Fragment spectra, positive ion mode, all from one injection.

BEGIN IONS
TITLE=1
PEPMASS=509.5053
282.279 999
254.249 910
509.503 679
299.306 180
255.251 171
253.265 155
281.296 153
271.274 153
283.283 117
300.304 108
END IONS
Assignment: Tentative formulas, best first: C32H65N2O2+ 0.64. If right, neutral C32H64N2O2, [M+H]+. Under C32H65N2O2+: fragment formulas: 299.306 C18H39N2O+, 282.279 C18H36NO+, 281.296 C18H37N2+, 271.274 C16H35N2O+, 254.249 C16H32NO+, 253.265 C16H33N2+. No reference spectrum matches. RT = 583 s

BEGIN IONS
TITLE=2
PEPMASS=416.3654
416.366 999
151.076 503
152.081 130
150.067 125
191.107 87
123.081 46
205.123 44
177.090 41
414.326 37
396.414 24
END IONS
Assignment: Tentative formulas, best first: C24H51NO2P+ 0.08. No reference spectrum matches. RT = 565 s

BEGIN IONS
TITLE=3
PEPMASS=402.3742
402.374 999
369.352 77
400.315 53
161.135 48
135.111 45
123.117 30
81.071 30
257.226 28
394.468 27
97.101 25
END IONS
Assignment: Best ion formula, uncertain: C27H48NO+. RT = 563 s

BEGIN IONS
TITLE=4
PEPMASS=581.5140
299.259 999 C18H35O3+
300.262 180
283.264 137 C18H35O2+
265.253 63 C18H33O+
281.248 54 C18H33O2+
141.128 54 C9H17O+
253.252 40
263.237 31
301.266 23
245.226 21
END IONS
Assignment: Best ion formula, uncertain: C36H69O5+. Estimated probability 0.54. RT = 574 s

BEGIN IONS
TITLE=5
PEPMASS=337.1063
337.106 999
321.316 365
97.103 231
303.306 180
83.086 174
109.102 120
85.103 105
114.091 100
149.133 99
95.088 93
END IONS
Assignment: Fragments with one fitting formula: 149.133 C11H17+, 109.102 C8H13+, 83.086 C6H11+. No formula scored well. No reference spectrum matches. RT = 584 s

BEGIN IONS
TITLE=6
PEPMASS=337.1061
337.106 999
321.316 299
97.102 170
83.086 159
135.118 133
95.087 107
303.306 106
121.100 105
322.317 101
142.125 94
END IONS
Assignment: Fragments with one fitting formula: 135.118 C10H15+, 97.102 C7H13+, 95.087 C7H11+, 83.086 C6H11+. No formula scored well. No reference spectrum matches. RT = 582 s

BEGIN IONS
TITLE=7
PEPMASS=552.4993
270.243 999 C16H32NO2+
352.322 558 C22H42NO2+
550.630 288
353.323 232
552.503 150 C34H66NO4+ (precursor)
271.242 124 C20H31+
288.254 124 C16H34NO3+
370.319 118
549.511 105
534.500 104
END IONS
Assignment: Best ion formula, uncertain: C34H66NO4+. Estimated probability 0.87. RT = 579 s

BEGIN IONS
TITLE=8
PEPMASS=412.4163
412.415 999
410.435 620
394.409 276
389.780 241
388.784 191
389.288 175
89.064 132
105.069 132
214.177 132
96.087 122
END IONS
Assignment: Best ion formula, uncertain: C26H54NO2+. This scan alone may not settle the call. RT = 575 s

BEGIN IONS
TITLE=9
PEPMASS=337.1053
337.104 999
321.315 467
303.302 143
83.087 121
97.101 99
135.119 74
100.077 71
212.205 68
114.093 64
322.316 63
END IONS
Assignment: Best ion formula, uncertain: C18H18NaO5+. The call may need more than this one scan. RT = 579 s

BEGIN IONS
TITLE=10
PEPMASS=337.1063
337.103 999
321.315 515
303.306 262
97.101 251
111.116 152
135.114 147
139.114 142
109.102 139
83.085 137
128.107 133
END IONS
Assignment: Fragments with one fitting formula: 109.102 C8H13+, 97.101 C7H13+. No formula scored well. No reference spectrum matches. RT = 583 s

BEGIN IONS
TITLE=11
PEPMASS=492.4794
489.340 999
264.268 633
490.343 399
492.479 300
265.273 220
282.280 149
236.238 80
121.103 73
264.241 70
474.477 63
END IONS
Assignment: Best ion formula, uncertain: C32H62NO2+. Some main peaks are unassigned, so the spectrum may be mixed. RT = 561 s

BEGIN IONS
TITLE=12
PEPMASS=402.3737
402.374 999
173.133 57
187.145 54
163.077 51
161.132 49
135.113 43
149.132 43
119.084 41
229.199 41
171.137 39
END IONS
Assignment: Best ion formula, uncertain: C27H48NO+. RT = 565 s

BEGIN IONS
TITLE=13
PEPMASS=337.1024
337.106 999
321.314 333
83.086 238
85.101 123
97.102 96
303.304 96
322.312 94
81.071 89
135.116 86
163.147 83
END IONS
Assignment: Fragments with one fitting formula: 97.102 C7H13+, 85.101 C6H13+, 83.086 C6H11+, 81.071 C6H9+. No formula scored well. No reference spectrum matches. RT = 584 s

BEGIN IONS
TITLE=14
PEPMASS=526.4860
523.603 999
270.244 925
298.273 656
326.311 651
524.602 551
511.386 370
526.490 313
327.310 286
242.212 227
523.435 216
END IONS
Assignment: Best ion formula, uncertain: C32H64NO4+. This scan alone may not settle the call. Some main peaks are unassigned, so the spectrum may be mixed. RT = 577 s

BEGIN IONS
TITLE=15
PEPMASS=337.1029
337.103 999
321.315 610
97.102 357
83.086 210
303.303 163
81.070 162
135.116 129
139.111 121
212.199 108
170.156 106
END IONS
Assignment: Fragments with one fitting formula: 97.102 C7H13+, 83.086 C6H11+, 81.070 C6H9+. No formula scored well. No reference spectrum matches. RT = 579 s

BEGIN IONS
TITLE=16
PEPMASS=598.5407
299.259 999 C18H35O3+
321.239 269
300.260 156
141.128 98 C9H17O+
245.227 47 C18H29+
310.308 45
253.254 43 C17H33O+
213.006 39
263.238 39
281.246 39
END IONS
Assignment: Best ion formula, uncertain: C36H72NO5+. RT = 575 s

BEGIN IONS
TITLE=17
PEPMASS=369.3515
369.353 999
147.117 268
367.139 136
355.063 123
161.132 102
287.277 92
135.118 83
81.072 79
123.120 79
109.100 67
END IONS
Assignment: Best ion formula, uncertain: C27H45+. RT = 578 s

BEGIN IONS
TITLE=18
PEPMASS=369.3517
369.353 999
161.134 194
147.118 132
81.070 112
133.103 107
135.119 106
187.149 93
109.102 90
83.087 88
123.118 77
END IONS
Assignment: Best ion formula, uncertain: C27H45+. RT = 577 s

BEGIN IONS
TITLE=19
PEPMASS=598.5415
299.259 999 C18H35O3+
321.240 241
300.260 234
141.128 68 C9H17O+
281.248 64 C18H33O2+
253.252 47
197.011 41
263.234 35
123.117 32
245.231 26
END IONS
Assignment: Best ion formula, uncertain: C36H72NO5+. RT = 573 s

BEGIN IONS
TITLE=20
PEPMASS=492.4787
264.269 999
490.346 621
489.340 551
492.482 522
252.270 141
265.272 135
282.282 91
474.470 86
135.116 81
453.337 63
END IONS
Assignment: The ion is C32H62NO2+. RT = 562 s

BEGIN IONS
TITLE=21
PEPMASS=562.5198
282.280 999 C18H36NO+
310.311 946 C20H40NO+
264.268 204 C18H34N+
281.297 168
327.338 155
299.306 136
309.327 132
311.315 124
544.508 121
283.283 113
END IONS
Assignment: Best ion formula, uncertain: C36H68NO3+. This ion alone may not settle the call. Estimated probability 0.67. RT = 571 s

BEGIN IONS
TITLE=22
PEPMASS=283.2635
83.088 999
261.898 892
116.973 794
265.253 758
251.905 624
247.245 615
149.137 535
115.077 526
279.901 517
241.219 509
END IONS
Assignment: Best ion formula, uncertain: C18H35O2+. May be an in-source fragment. Some main peaks are unassigned, so the spectrum may be mixed. RT = 575 s

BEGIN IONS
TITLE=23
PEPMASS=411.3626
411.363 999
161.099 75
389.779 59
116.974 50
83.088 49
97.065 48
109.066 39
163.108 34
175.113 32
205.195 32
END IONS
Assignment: Fragments with one fitting formula: 163.108 C6H15N2O3+. No formula scored well. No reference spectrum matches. RT = 581 s

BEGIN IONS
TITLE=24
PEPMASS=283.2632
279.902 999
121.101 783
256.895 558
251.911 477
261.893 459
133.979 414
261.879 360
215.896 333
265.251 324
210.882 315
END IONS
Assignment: Best ion formula, uncertain: C18H35O2+. May be an in-source fragment. Some main peaks are unassigned, so the spectrum may be mixed. RT = 577 s

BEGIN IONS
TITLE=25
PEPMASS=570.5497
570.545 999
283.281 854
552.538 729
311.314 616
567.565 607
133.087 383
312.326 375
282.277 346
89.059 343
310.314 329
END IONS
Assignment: Best ion formula, uncertain: C35H72NO4+. This scan alone may not settle the call. RT = 579 s

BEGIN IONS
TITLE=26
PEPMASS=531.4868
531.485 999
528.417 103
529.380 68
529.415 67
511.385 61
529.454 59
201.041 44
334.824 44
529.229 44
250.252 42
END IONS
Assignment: The ion is C32H64N2NaO2+. This ion alone may not settle the call. RT = 584 s

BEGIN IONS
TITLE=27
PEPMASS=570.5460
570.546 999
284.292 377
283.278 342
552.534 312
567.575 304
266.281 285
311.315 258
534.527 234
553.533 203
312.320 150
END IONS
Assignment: The ion is C35H72NO4+. RT = 584 s

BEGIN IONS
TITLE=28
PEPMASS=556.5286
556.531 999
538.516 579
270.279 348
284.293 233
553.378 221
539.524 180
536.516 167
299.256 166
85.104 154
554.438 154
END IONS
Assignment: Best ion formula, uncertain: C34H70NO4+. This scan alone may not settle the call. RT = 566 s

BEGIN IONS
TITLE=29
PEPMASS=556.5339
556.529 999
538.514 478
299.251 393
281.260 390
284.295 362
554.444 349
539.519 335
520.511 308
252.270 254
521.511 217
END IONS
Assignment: Best ion formula, uncertain: C34H70NO4+. This scan alone may not settle the call. Some main peaks are unassigned, so the spectrum may be mixed. RT = 567 s

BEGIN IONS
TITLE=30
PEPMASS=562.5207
310.311 999 C20H40NO+
282.280 991 C18H36NO+
264.267 177
299.307 167
281.296 145
283.283 133
311.314 126
544.506 117
309.325 112
327.337 107
END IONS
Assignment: Best ion formula, uncertain: C36H68NO3+. This ion alone may not settle the call. Estimated probability 0.62. RT = 573 s

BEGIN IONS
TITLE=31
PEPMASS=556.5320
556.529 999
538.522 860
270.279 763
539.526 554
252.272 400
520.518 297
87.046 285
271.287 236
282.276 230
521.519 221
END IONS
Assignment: A weak lead: Cer 34:0;O3, C34H69NO4, [M+H]+. RT = 561 s

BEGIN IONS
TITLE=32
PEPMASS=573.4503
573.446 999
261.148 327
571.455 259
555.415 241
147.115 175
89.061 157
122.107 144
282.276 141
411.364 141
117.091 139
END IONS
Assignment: Fragments with one fitting formula: 89.061 C4H9O2+. Possible markers: 89.061 (polyethylene glycol unit). No formula scored well. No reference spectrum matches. RT = 566 s

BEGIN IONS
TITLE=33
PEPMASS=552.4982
352.323 999 C22H42NO2+
270.244 605 C16H32NO2+
353.324 293
550.620 226
282.280 157 C18H36NO+
106.088 135
89.059 130
271.242 123 C20H31+
288.247 102 C20H32O+•
370.331 94
END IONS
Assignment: Best ion formula, uncertain: C34H66NO4+. Estimated probability 0.83. RT = 580 s

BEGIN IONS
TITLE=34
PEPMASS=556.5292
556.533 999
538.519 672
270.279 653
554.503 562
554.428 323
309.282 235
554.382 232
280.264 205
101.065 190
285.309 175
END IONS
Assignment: Best ion formula, uncertain: C34H70NO4+. This scan alone may not settle the call. RT = 563 s

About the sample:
Mass spectrometer: maXis
This injection: run type: blank
Study: Danone fermentation study
Repository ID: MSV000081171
